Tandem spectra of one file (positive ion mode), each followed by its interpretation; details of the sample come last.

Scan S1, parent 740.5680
59.0614 23 C2H7N2+
60.0816 4
86.0972 20 C5H12N+
91.9277 2
91.9340 3
104.1077 3
125.0004 11
184.0739 100
185.0777 2
598.4894 5
599.4954 3
723.5184 4
740.5595 9
Ion formula probably C39H80N3NaO6P+. Another ion of the same compound would help confirm this. RT 709 s.

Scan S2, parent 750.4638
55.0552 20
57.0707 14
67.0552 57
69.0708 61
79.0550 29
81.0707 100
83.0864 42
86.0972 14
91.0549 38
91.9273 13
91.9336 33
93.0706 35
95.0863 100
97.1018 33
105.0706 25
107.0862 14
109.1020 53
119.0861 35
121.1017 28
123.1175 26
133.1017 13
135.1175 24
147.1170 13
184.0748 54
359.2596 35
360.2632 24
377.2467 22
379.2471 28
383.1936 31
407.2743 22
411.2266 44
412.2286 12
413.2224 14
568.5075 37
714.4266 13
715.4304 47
Neutral losses: H2O + NH3 to 715.4304. By mass alone: 135.1175 C10H15+, 123.1175 C9H15+, 121.1017 C9H13+, 119.0861 C9H11+, 109.1020 C8H13+, 107.0862 C8H11+, 105.0706 C8H9+, 97.1018 C7H13+, 95.0863 C7H11+, 93.0706 C7H9+, 91.0549 C7H7+, 86.0972 C5H12N+, 83.0864 C6H11+, 81.0707 C6H9+, 79.0550 C6H7+, 69.0708 C5H9+, 67.0552 C5H7+, 57.0707 C4H9+, 55.0552 C4H7+. Ranked ion formulas (unconfirmed): C37H68NO14+ (score 0.11, explains 96%). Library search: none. RT 744 s.

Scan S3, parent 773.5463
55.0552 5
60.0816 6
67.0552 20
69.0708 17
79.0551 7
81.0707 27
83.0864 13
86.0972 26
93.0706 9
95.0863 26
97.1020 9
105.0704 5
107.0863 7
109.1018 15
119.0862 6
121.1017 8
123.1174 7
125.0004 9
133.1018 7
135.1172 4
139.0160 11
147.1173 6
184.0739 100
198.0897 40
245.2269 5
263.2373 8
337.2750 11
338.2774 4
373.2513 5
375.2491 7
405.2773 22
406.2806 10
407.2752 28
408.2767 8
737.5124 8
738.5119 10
By mass alone: 133.1018 C10H13+, 123.1174 C9H15+, 121.1017 C9H13+, 119.0862 C9H11+, 109.1018 C8H13+, 107.0863 C8H11+, 97.1020 C7H13+, 95.0863 C7H11+, 93.0706 C7H9+, 86.0972 C5H12N+, 83.0864 C6H11+, 81.0707 C6H9+, 79.0551 C6H7+, 69.0708 C5H9+, 67.0552 C5H7+, 60.0816 C3H10N+, 55.0552 C4H7+. No formula scored well. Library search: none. RT 753 s.

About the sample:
Species: Homo sapiens
Instrument: Q-Exactive
Preparation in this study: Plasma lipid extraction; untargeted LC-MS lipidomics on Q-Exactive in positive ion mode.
Material: plasma
Clinical group: normal control
Method: positive mode LC-MS, Q-Exactive
Dataset: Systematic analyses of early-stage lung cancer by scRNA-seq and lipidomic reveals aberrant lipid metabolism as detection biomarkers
